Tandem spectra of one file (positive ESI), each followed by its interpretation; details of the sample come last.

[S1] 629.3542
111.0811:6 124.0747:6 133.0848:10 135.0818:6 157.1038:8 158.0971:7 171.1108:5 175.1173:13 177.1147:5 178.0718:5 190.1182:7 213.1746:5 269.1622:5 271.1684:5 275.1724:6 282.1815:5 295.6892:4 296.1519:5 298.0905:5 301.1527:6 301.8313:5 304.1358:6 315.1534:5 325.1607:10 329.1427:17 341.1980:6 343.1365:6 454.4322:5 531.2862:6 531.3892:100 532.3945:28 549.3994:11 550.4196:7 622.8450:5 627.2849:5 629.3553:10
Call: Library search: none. No formula scored well. Mass differences fit SO3 to 549.3994. Small ions: 111.0811 C7H11O+. tR 4.0 min.

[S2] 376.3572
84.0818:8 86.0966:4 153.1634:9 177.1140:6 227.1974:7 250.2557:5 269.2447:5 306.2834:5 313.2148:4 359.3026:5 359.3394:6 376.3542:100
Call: Tentative composition C25H46NO+. tR 8.8 min.

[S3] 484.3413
85.1013:3 87.0430:3 104.1060:46[C5H14NO+] 110.0604:11[C6H8NO+] 124.9997:9 133.0948:4 136.0360:4 147.1207:5 149.1332:7 159.1145:3 161.1304:5 175.1457:7 177.1236:3 184.0733:22[C9H12O4+•] 185.0774:9 187.1466:4 192.1023:6[C11H14NO2+] 193.1055:3 215.1804:8 229.1578:5[C16H21O+] 229.1961:4 243.1747:4 297.2222:3 310.3089:3 321.2574:3 339.2678:17[C24H35O+] 340.2740:5 448.3197:45[C30H42NO2+ (loss of 2 H2O)] 449.3228:12 466.3336:21 467.3351:8 481.3473:4 482.3076:4 482.3602:100 484.3441:13[C30H46NO4+ precursor]
Call: C30H46NO4+; most likely C30H45NO4 as [M+H]+. No structure assigned. Likely class: Steroids and steroid derivatives. Estimated probability 0.92. tR 6.0 min.

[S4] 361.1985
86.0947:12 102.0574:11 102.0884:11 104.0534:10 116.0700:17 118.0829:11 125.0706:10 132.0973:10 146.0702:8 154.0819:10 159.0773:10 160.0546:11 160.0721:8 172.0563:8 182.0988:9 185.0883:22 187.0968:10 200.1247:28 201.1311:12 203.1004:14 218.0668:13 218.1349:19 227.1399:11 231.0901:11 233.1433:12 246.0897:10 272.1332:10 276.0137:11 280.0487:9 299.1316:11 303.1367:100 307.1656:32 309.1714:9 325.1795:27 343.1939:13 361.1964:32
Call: Tentative composition C16H29N2O7+. A better scan would help confirm this. tR 2.0 min.

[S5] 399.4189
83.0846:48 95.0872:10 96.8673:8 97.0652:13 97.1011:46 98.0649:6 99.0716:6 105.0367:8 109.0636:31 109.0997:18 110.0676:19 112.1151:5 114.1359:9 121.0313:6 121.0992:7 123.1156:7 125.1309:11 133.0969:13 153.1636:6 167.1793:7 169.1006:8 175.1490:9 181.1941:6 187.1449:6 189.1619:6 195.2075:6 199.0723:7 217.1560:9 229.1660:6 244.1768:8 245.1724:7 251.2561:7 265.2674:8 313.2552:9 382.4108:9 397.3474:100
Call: Composition C26H55O2+; not identified further. A better scan would help confirm this. tR 9.1 min.

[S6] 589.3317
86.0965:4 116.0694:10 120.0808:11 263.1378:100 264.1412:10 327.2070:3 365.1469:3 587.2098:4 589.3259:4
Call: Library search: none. No formula scored well. Small ions: 120.0808 C8H10N+, 116.0694 C5H10NO2+. tR 2.4 min.

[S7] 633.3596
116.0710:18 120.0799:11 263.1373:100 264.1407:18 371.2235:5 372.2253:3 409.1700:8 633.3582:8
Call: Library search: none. No formula scored well. Small ions: 120.0799 C8H10N+, 116.0710 C5H10NO2+. tR 2.5 min.

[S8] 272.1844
123.0735:5 133.0978:8 134.0765:5 135.0767:5 137.0888:4 143.0317:5 153.0861:9 153.1236:5 157.0906:6 159.0637:6[C7H11O4+] 159.1174:6 179.9951:8 193.1634:13 195.1352:56 196.1304:6 215.0445:8 217.1989:6 253.1034:6 255.1574:100[C14H23O4+ (loss of NH3)] 256.1543:9[C13H22NO4+ (loss of CH4)] 259.0319:4
Call: Tentative composition C14H26NO4+. This ion alone may not settle the call. Estimated probability 0.75. tR 4.5 min.

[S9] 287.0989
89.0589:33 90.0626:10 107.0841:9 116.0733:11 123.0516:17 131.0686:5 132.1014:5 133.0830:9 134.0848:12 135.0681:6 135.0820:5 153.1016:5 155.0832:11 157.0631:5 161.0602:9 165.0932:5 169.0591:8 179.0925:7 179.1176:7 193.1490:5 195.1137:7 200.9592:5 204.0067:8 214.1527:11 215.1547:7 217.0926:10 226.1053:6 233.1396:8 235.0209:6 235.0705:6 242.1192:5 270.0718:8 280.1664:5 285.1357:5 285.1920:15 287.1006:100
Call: Composition C13H16N2NaO4+; not identified further. This ion alone may not settle the call. tR 2.2 min.

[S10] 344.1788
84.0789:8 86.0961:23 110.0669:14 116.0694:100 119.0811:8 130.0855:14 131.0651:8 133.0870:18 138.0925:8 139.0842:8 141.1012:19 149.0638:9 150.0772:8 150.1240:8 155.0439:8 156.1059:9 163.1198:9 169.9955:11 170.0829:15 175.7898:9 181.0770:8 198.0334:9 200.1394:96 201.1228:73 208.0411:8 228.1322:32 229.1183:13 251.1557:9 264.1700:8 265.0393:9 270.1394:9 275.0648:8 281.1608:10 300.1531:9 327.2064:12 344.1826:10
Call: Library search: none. No formula scored well. Mass differences fit C8H13NO5 to 141.1012. Small ions: 155.0439 C6H7N2O3+, 116.0694 C5H10NO2+, 86.0961 C5H12N+. Possible markers: 86.0961 (leucine or isoleucine immonium). tR 2.3 min.

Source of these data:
Species: Homo sapiens
Instrument: maXis
Preparation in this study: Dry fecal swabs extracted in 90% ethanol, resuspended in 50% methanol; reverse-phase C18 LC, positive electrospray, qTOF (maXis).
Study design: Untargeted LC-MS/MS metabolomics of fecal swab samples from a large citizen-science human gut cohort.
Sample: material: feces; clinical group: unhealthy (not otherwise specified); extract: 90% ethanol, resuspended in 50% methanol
Data set: AmericanGut3K dataset
Tags: Fecal
